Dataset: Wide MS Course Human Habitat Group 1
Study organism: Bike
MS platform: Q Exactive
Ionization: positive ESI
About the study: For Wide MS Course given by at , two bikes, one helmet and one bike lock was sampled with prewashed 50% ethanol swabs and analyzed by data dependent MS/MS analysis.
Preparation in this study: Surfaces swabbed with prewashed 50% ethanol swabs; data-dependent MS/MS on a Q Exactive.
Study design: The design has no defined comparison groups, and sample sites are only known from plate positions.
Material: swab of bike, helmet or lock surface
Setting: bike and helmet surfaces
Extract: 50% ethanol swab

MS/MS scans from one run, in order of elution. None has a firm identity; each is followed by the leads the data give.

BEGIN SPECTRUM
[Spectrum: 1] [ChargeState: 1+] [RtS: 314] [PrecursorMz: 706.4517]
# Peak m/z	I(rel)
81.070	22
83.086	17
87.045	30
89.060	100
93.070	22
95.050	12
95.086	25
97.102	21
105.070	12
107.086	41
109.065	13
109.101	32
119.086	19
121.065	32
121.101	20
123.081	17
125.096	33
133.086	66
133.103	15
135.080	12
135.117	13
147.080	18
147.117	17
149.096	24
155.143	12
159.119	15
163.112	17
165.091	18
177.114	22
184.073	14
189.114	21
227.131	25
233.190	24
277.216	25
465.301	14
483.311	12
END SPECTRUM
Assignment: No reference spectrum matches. Candidate ion formulas, none certain: C39H64NO10+ 0.64. Assuming C39H64NO10+: peaks explained: 483.311 C30H43O5+, 277.216 C18H29O2+, 233.190 C16H25O+, 165.091 C10H13O2+, 163.112 C11H15O+, 155.143 C10H19O+, 147.117 C11H15+, 147.080 C10H11O+, 135.117 C10H15+, 121.065 C8H9O+, 119.086 C9H11+, 109.101 C8H13+, 109.065 C7H9O+, 107.086 C8H11+, 105.070 C8H9+, 97.102 C7H13+, 95.086 C7H11+, 95.050 C6H7O+, 93.070 C7H9+, 87.045 C4H7O2+, 83.086 C6H11+, 81.070 C6H9+.

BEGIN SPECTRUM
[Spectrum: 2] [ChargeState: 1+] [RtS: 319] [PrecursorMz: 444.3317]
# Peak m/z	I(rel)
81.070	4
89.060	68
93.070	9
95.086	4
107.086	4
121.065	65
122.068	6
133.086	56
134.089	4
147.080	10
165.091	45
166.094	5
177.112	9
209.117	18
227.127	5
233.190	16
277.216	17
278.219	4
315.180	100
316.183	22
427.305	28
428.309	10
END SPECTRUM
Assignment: Likely CC(C)(C)CC(C)(C)c1ccc(OCCOCCOCCOCCOCCO)cc1 (C24H42O6, [M+NH4]+). Confidence 0.75.
Candidates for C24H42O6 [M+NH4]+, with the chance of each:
- 0.75 CC(C)(C)CC(C)(C)c1ccc(OCCOCCOCCOCCOCCO)cc1
- 0.25 not listed
Fragment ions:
- 81.070: C6H9+
- 93.070: C7H9+
- 95.086: C7H11+
- 107.086: C8H11+
- 121.065: C8H9O+
- 147.080: C10H11O+
- 165.091: C10H13O2+
- 209.117: C12H17O3+
- 227.127: C12H19O4+
- 233.190: C16H25O+
- 315.180: C16H27O6+ (C8H19N lost)
- 427.305: C24H43O6+ (NH3 lost)

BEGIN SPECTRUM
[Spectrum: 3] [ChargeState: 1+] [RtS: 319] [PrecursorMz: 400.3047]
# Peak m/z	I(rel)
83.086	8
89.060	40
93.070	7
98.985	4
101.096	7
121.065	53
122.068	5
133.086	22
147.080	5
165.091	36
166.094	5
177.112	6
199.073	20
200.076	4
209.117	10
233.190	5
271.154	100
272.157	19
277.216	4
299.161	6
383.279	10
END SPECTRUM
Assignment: [M+NH4]+ of C22H38O5; a weak lead is Triton X-45(n=4), CC(C)(C)CC(C)(C)c1ccc(OCCOCCOCCOCCO)cc1 or something close to it. Confidence 0.51.
Candidates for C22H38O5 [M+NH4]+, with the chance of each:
- 0.35 Triton X-45(n=4), CC(C)(C)CC(C)(C)c1ccc(OCCOCCOCCOCCO)cc1
- 0.65 not listed
Fragment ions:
- 83.086: C6H11+
- 93.070: C7H9+
- 101.096: C6H13O+
- 121.065: C8H9O+
- 147.080: C10H11O+
- 165.091: C10H13O2+
- 209.117: C12H17O3+ (C10H25NO2 lost)
- 271.154: C14H23O5+ (C8H19N lost)
- 383.279: C22H39O5+ (NH3 lost)

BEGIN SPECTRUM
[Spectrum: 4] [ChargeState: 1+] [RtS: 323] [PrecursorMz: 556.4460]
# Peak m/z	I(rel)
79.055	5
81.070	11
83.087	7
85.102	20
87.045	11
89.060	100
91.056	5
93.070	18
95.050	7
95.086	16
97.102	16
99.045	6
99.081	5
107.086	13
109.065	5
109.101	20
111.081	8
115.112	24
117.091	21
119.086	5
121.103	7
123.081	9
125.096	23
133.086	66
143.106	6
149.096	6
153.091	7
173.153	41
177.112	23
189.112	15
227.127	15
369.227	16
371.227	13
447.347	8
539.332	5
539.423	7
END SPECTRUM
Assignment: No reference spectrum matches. No confident formula. Fragments with one fitting formula: 173.153 C10H21O2+, 143.106 C8H15O2+, 119.086 C9H11+, 117.091 C6H13O2+, 115.112 C7H15O+, 111.081 C7H11O+, 109.101 C8H13+, 109.065 C7H9O+, 107.086 C8H11+, 99.081 C6H11O+, 97.102 C7H13+, 95.086 C7H11+, 95.050 C6H7O+, 93.070 C7H9+, 89.060 C4H9O2+, 87.045 C4H7O2+, 85.102 C6H13+, 81.070 C6H9+, 79.055 C6H7+. Possible markers: 89.060 (polyethylene glycol unit).

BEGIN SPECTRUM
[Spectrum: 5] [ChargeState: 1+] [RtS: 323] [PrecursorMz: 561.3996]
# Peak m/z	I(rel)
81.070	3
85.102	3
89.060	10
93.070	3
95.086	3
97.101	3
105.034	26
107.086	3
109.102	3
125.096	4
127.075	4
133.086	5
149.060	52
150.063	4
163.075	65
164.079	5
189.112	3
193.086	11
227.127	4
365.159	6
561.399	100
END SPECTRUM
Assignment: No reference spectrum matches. Candidate ion formulas, none certain: C30H57O9+ 0.72. Top candidate: [M+H]+ of C30H56O9. Assuming C30H57O9+: fragment formulas: 227.127 C12H19O4+, 193.086 C11H13O3+, 189.112 C9H17O4+, 163.075 C10H11O2+, 149.060 C9H9O2+, 127.075 C7H11O2+, 109.102 C8H13+, 107.086 C8H11+, 105.034 C7H5O+, 97.101 C7H13+, 95.086 C7H11+, 93.070 C7H9+, 89.060 C4H9O2+, 85.102 C6H13+, 81.070 C6H9+.

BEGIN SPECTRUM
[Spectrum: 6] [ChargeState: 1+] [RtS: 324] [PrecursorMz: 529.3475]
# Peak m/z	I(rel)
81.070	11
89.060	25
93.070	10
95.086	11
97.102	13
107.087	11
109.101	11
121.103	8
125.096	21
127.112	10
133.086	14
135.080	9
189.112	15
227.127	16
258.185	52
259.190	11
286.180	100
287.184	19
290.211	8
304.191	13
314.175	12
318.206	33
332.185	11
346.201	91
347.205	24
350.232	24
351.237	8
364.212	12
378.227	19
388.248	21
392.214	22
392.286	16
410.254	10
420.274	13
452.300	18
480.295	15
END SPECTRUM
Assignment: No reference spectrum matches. No confident formula. Fragments with one fitting formula: 127.112 C8H15O+, 109.101 C8H13+, 97.102 C7H13+, 95.086 C7H11+, 93.070 C7H9+, 89.060 C4H9O2+, 81.070 C6H9+. Possible markers: 89.060 (polyethylene glycol unit).

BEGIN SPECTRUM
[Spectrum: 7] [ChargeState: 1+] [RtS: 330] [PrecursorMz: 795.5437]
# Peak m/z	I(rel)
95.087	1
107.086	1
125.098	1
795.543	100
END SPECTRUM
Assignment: Best ion formula, uncertain: C39H80NaO14+. This ion alone may not settle the call.

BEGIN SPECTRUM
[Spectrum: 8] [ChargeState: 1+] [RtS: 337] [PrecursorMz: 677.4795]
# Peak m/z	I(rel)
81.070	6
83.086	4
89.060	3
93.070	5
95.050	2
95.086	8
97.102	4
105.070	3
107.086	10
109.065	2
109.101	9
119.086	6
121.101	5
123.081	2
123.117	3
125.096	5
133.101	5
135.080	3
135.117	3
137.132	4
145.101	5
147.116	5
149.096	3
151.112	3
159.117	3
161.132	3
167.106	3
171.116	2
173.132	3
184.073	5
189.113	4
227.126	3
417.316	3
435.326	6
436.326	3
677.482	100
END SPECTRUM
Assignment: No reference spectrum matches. No confident formula. Fragments with one fitting formula: 173.132 C13H17+, 171.116 C13H15+, 161.132 C12H17+, 159.117 C12H15+, 151.112 C10H15O+, 147.116 C11H15+, 145.101 C11H13+, 137.132 C10H17+, 135.117 C10H15+, 123.117 C9H15+, 119.086 C9H11+, 109.101 C8H13+, 107.086 C8H11+, 105.070 C8H9+, 97.102 C7H13+, 95.086 C7H11+, 93.070 C7H9+, 89.060 C4H9O2+, 83.086 C6H11+, 81.070 C6H9+. Possible markers: 89.060 (polyethylene glycol unit).

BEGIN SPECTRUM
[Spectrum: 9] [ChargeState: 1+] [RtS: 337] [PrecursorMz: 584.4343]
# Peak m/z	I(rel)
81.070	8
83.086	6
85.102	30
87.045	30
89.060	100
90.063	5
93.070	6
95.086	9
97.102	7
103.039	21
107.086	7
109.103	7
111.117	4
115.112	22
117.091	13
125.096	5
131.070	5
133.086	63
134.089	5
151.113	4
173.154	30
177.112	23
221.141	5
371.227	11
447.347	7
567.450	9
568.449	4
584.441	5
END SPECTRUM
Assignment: Ion C29H62NO10+, likely [M+NH4]+ of C29H58O10; structure open. Likely class: Carboxylic acids and derivatives. Confidence 0.88.
Candidates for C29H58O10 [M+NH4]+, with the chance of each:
- 0.41 CCCCCCCCCCCCCOCCOCCOCCOCCOCCOCCOCCOCC(=O)O
- 0.59 not listed
Fragment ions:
- 81.070: C6H9+
- 83.086: C6H11+
- 85.102: C6H13+
- 87.045: C4H7O2+
- 89.060: C4H9O2+
- 93.070: C7H9+
- 95.086: C7H11+
- 97.102: C7H13+
- 103.039: C4H7O3+
- 107.086: C8H11+
- 111.117: C8H15+
- 115.112: C7H15O+
- 117.091: C6H13O2+
- 131.070: C6H11O3+
- 173.154: C10H21O2+
- 177.112: C8H17O4+
- 371.227: C16H35O9+
- 584.441: C29H62NO10+ precursor

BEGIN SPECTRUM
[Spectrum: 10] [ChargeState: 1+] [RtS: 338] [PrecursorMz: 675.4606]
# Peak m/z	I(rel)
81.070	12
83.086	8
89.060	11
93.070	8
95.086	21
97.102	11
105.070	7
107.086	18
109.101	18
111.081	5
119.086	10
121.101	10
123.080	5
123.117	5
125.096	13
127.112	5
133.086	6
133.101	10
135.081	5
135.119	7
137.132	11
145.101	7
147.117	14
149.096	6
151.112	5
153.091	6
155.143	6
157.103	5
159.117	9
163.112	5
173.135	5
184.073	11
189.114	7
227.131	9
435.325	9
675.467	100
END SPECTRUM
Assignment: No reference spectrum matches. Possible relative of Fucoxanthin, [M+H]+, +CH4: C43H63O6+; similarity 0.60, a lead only. No confident formula. Fragments with one fitting formula: 163.112 C11H15O+, 159.117 C12H15+, 155.143 C10H19O+, 151.112 C10H15O+, 147.117 C11H15+, 145.101 C11H13+, 137.132 C10H17+, 127.112 C8H15O+, 123.117 C9H15+, 119.086 C9H11+, 111.081 C7H11O+, 109.101 C8H13+, 107.086 C8H11+, 105.070 C8H9+, 97.102 C7H13+, 95.086 C7H11+, 93.070 C7H9+, 89.060 C4H9O2+, 83.086 C6H11+, 81.070 C6H9+. Possible markers: 89.060 (polyethylene glycol unit).

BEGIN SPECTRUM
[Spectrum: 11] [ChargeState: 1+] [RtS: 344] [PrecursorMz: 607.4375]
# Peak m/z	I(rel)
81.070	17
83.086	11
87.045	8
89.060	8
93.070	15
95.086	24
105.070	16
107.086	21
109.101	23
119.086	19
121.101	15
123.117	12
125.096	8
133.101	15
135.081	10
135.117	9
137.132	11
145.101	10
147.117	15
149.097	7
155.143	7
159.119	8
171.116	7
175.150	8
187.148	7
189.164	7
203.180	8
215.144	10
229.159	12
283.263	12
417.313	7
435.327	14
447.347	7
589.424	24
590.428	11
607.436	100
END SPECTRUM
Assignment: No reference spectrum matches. No confident formula. Fragments with one fitting formula: 171.116 C13H15+, 155.143 C10H19O+, 147.117 C11H15+, 145.101 C11H13+, 137.132 C10H17+, 135.117 C10H15+, 123.117 C9H15+, 119.086 C9H11+, 109.101 C8H13+, 107.086 C8H11+, 105.070 C8H9+, 95.086 C7H11+, 93.070 C7H9+, 89.060 C4H9O2+, 83.086 C6H11+, 81.070 C6H9+. Possible markers: 89.060 (polyethylene glycol unit).

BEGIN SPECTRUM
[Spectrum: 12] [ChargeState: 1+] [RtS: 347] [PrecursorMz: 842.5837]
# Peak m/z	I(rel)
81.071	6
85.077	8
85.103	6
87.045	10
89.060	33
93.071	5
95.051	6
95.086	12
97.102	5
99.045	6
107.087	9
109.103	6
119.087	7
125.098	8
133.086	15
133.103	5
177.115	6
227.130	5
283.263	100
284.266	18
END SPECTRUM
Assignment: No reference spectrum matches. No confident formula. Fragments with one fitting formula: 95.086 C7H11+, 89.060 C4H9O2+, 87.045 C4H7O2+. Possible markers: 89.060 (polyethylene glycol unit).

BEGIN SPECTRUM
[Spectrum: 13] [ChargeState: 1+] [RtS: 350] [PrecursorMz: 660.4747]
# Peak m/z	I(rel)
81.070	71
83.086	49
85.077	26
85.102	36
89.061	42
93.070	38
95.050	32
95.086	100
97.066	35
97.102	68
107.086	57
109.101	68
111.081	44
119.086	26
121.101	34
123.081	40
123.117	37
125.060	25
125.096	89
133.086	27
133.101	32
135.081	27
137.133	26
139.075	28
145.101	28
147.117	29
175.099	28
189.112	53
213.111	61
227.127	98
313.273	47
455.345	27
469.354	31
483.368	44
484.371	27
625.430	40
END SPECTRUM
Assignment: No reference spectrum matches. No confident formula. Fragments with one fitting formula: 147.117 C11H15+, 145.101 C11H13+, 139.075 C8H11O2+, 137.133 C10H17+, 125.060 C7H9O2+, 123.117 C9H15+, 119.086 C9H11+, 111.081 C7H11O+, 109.101 C8H13+, 107.086 C8H11+, 97.102 C7H13+, 95.086 C7H11+, 95.050 C6H7O+, 93.070 C7H9+, 85.102 C6H13+, 85.077 C4H9N2+, 83.086 C6H11+, 81.070 C6H9+.

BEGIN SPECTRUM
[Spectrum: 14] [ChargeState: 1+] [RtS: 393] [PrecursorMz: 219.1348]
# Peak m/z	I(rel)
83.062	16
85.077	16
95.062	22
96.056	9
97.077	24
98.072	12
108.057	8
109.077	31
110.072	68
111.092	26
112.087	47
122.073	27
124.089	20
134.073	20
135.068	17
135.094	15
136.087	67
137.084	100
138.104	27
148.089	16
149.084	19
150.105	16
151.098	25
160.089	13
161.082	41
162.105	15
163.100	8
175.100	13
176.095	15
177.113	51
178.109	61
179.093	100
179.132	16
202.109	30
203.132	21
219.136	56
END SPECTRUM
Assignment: Composition C10H15N6+; not identified further. This ion alone may not settle the call.

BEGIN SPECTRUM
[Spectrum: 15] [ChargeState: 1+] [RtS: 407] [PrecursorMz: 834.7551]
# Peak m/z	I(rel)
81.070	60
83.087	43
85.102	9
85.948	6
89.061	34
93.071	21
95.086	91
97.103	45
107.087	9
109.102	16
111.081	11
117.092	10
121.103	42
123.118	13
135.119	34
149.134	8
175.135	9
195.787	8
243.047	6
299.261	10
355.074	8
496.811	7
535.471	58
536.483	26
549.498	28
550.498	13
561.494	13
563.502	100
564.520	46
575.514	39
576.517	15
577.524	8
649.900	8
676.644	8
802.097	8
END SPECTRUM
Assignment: Composition C52H100NO6+; not identified further. A better scan would help confirm this.

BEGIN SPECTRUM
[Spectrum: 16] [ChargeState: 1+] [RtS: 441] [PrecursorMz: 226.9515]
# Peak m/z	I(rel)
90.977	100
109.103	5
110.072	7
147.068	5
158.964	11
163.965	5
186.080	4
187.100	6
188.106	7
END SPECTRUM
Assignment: Reads as salt cluster ion (C3H3O6Na4+). A better scan would help confirm this. Confidence 0.95.
